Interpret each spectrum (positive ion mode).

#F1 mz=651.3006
508.3255;4
387.1634;9
265.1434;5 "C15H21O4+"
225.1118;31 "C12H17O4+"
207.1013;100 "C12H15O3+"
189.0904;8 "C12H13O2+"
179.1065;10 "C11H15O2+"
161.0960;83 "C11H13O+"
151.0753;16 "C9H11O2+"
107.0489;6 "C7H7O+"
ID: Tentative composition C31H48NaO13+. This ion alone may not settle the call. It comes off at 4.9 min.

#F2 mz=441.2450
441.2462;100 "C21H38NaO8+ (precursor)"
397.1826;36 "C18H30NaO8+ loss of C3H8"
355.1721;4 "C16H28NaO7+ loss of C5H10O"
289.0525;5
261.1817;2 "C15H26NaO2+"
203.0528;2 "C6H12NaO6+"
ID: C21H38NaO8+; most likely C21H38O8 as [M+Na]+. No structure assigned. It comes off at 5.1 min.

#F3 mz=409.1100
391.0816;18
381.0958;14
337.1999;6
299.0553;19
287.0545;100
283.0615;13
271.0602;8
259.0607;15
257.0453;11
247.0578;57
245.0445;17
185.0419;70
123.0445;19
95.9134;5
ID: Mass differences fit C6H10O5 to 247.0578. Fragments with one fitting formula: 123.0445 C7H7O2+. It comes off at 3.9 min.

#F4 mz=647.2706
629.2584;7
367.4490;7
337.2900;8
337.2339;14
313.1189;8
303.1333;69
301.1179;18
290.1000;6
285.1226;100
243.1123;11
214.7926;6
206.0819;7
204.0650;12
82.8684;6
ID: Ion formula C33H43O13+; adduct and structure open. A better scan would help confirm this. Much of the strong signal is not assigned to this ion. It comes off at 5.3 min.

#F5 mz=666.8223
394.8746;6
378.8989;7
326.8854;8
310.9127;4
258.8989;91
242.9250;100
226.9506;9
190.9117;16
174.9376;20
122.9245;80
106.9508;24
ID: Likely inorganic or metal-containing ion. It comes off at 1.8 min.

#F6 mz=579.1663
409.0909;8 "C22H17O8+"
289.0700;4
287.0547;10 "C15H11O6+"
275.0551;8 "C14H11O6+"
271.0596;100 "C15H11O5+"
163.0387;10 "C9H7O3+"
139.0387;10 "C7H7O3+"
127.0390;22 "C6H7O3+"
123.0441;7 "C7H7O2+"
ID: Tentative composition C25H32NaO14+. A better scan would help confirm this. It comes off at 4.7 min.

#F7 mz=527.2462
527.2452;100 "C24H40NaO11+ (precursor)"
509.2347;44 "C24H38NaO10+ loss of H2O"
509.1579;2
483.2555;38 "C23H40NaO9+ loss of CO2"
465.2457;13 "C23H38NaO8+ loss of CH2O3"
441.2435;8
289.0523;10 "C9H14NaO9+"
279.1918;8
261.1830;2 "C15H26NaO2+"
245.0630;6 "C8H14NaO7+"
ID: C24H40NaO11+; most likely C24H40O11 as [M+Na]+. No structure assigned. It comes off at 5.4 min.

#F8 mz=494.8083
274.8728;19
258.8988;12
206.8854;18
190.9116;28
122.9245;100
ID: Likely inorganic or metal-containing ion. It comes off at 1.8 min.

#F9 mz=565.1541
529.1336;33 "C26H25O12+ loss of 2 H2O"
511.1229;39 "C26H23O11+ loss of 3 H2O"
493.1124;31 "C26H21O10+ loss of H8O4"
469.1120;38 "C24H21O10+ loss of C2H8O4"
457.1112;33 "C23H21O10+"
451.1017;41 "C24H19O9+"
433.0906;29 "C24H17O8+"
427.1021;44 "C22H19O9+"
409.0912;58
397.0911;73 "C21H17O8+"
391.0803;33
379.0805;100
337.0698;35 "C19H13O6+"
325.0701;46 "C18H13O6+"
ID: Ion formula C26H29O14+; adduct and structure open. Class: Flavonoids. It comes off at 4.1 min.

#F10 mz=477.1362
477.1362;100 "C21H26NaO11+ (precursor)"
472.6742;5
377.6513;6
337.2299;16
325.0882;32 "C13H18NaO8+"
131.0341;5 "C5H7O4+"
130.9763;5
ID: C21H26NaO11+; most likely C21H26O11 as [M+Na]+. No structure assigned. A better scan would help confirm this. It comes off at 5.3 min.

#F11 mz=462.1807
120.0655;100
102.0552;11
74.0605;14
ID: Fragments with one fitting formula: 120.0655 C4H10NO3+, 102.0552 C4H8NO2+, 74.0605 C3H8NO+. Tentative formulas, best first: C16H32NO14+ (91% of fragment height). It comes off at 1.8 min.

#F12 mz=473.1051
473.1064;19 "C21H22NaO11+ (precursor)"
455.0940;100 "C21H20NaO10+ loss of H2O"
319.0789;7 "C14H16NaO7+"
ID: Tentative composition C21H22NaO11+. It comes off at 5.3 min.

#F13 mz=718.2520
387.1426;33
355.1164;14
337.2335;11
263.0905;15
223.0428;16 "C5H12NaO8+"
209.0805;74 "C11H13O4+"
191.0701;100 "C11H11O3+"
181.0859;21 "C10H13O3+"
181.0496;18 "C9H9O4+"
177.0544;18 "C10H9O3+"
167.0702;13 "C9H11O3+"
151.0389;55 "C8H7O3+"
149.0596;12 "C9H9O2+"
137.0594;16 "C8H9O2+"
ID: Tentative composition C29H45NNaO18+. This ion alone may not settle the call. It comes off at 4.9 min.

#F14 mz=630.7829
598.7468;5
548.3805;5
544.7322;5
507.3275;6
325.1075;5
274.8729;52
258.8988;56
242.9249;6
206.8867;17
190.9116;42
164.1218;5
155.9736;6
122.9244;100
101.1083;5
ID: Likely inorganic or metal-containing ion. It comes off at 1.8 min.

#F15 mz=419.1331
383.1121;9 "C21H19O7+ loss of 2 H2O"
365.1018;20 "C21H17O6+ loss of 3 H2O"
353.1010;43 "C20H17O6+ loss of CH6O3"
341.1013;42 "C19H17O6+ loss of C2H6O3"
299.0909;11 "C17H15O5+"
287.0906;25 "C16H15O5+"
277.0700;8 "C14H13O6+"
275.0903;8 "C15H15O5+"
259.0594;6 "C14H11O5+"
247.0599;8 "C13H11O5+"
235.0596;35 "C12H11O5+"
193.0492;10 "C10H9O4+"
181.0494;7 "C9H9O4+"
107.0493;100 "C7H7O+"
ID: Likely Nothofagin, O=C(CCc1ccc(O)cc1)c1c(O)cc(O)c(C2OC(CO)C(O)C(O)C2O)c1O or a close isomer (C21H24O10, [M+H-H2O]+). Class: Linear 1,3-diarylpropanoids. It comes off at 4.7 min.
Structure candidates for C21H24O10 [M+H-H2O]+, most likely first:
- 0.36 Nothofagin, O=C(CCc1ccc(O)cc1)c1c(O)cc(O)c(C2OC(CO)C(O)C(O)C2O)c1O
- 0.04 Phloridzin, O=C(CCc1ccc(O)cc1)c1c(O)cc(O)cc1OC1OC(CO)C(O)C(O)C1O
- 0.60 something else

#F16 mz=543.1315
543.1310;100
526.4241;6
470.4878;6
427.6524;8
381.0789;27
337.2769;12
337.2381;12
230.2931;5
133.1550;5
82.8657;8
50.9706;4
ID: Ion formula C21H28NaO15+; adduct and structure open. A better scan would help confirm this. It comes off at 1.8 min.

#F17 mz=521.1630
521.1617;23 "C23H30NaO12+ (precursor)"
503.1521;21 "C23H28NaO11+ loss of H2O"
485.1410;100
337.2366;7
ID: Tentative composition C23H30NaO12+. It comes off at 5.3 min.

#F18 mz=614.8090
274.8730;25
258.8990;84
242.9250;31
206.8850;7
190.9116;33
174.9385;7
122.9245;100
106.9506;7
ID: Likely inorganic or metal-containing ion. It comes off at 1.8 min.

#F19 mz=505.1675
505.1663;69 "C23H30NaO11+ (precursor)"
487.1570;31 "C23H28NaO10+ loss of H2O"
469.1460;100
333.1292;4
ID: Tentative composition C23H30NaO11+. It comes off at 5.4 min.

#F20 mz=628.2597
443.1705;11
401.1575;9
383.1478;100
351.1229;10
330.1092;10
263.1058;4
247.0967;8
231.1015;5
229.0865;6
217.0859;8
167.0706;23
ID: Tentative composition C29H42NO14+. A better scan would help confirm this. Much of the strong signal is not assigned to this ion. It comes off at 4.9 min.

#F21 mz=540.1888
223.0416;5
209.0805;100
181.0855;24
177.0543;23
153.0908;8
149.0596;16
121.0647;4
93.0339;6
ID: Fragments with one fitting formula: 93.0339 C6H5O+. Tentative formulas, best first: C28H30NO10+ (100% of fragment height); C19H35NNaO15+ (100% of fragment height); C25H34NO10S+ (100% of fragment height). It comes off at 4.2 min.

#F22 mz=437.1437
383.1120;6 "C21H19O7+ loss of 3 H2O"
365.1015;12 "C21H17O6+ loss of H8O4"
353.1013;33 "C20H17O6+ loss of CH8O4"
341.1013;25 "C19H17O6+ loss of C2H8O4"
317.1019;19 "C17H17O6+"
299.0915;11 "C17H15O5+"
287.0910;20 "C16H15O5+"
277.0703;6 "C14H13O6+"
275.0908;6 "C15H15O5+"
235.0596;21 "C12H11O5+"
211.0598;18 "C10H11O5+"
193.0491;11 "C10H9O4+"
151.0389;8 "C8H7O3+"
107.0493;100 "C7H7O+"
ID: Likely Nothofagin, O=C(CCc1ccc(O)cc1)c1c(O)cc(O)c(C2OC(CO)C(O)C(O)C2O)c1O or a close isomer (C21H24O10, [M+H]+). Class: Linear 1,3-diarylpropanoids. It comes off at 4.7 min.
Structure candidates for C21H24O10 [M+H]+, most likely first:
- 0.47 Nothofagin, O=C(CCc1ccc(O)cc1)c1c(O)cc(O)c(C2OC(CO)C(O)C(O)C2O)c1O
- 0.03 Phloridzin, O=C(CCc1ccc(O)cc1)c1c(O)cc(O)cc1OC1OC(CO)C(O)C(O)C1O
- 0.50 something else

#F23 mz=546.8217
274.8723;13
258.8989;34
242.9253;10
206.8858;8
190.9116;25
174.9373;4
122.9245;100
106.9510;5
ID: Likely inorganic or metal-containing ion. It comes off at 1.8 min.

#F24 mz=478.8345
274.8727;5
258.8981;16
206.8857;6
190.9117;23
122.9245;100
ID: Likely inorganic or metal-containing ion. It comes off at 1.8 min.

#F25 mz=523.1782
523.1774;37 "C23H32NaO12+ (precursor)"
403.1564;39 "C16H28NaO10+"
385.1461;100 "C16H26NaO9+"
ID: Tentative composition C23H32NaO12+. It comes off at 5.2 min.

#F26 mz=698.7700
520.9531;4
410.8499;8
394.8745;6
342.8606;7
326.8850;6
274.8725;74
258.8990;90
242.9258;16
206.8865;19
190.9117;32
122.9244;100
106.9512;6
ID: Likely inorganic or metal-containing ion. It comes off at 1.8 min.

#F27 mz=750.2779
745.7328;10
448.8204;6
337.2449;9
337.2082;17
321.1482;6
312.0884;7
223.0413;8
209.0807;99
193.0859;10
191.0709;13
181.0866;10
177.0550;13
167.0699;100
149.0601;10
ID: Tentative formulas, best first: C39H44NO14+ (81% of fragment height). It comes off at 4.9 min.

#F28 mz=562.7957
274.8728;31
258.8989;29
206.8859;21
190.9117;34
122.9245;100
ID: Likely inorganic or metal-containing ion. It comes off at 1.8 min.

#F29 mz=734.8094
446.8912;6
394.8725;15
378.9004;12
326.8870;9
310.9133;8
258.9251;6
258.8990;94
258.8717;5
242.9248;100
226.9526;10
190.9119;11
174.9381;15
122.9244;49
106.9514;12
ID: Likely salt cluster ion: C10O10F15Na4K2+. It comes off at 1.8 min.

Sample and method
Sample origin: Cola nitida
Instrument: Orbitrap Fusion
Study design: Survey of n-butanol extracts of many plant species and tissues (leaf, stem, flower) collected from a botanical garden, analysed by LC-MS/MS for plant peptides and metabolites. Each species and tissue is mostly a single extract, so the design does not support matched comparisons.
Material: stem
Setting: botanical garden, adult live plants
Dataset: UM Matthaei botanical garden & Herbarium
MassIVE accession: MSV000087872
